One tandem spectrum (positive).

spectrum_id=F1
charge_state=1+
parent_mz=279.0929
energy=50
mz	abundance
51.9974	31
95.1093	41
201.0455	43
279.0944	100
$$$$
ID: Tentatively Triphenylphosphine oxide, O=P(c1ccccc1)(c1ccccc1)c1ccccc1 (C18H15OP, [M+H]+). Observed at 0.7 min.

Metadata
Sample origin: Homo sapiens (uninfected)
Acquired on: Thermo Orbitrap Exploris 240
Material: red blood cells
Health: uninfected
Time: 12 h
Dose: 41 µM
Run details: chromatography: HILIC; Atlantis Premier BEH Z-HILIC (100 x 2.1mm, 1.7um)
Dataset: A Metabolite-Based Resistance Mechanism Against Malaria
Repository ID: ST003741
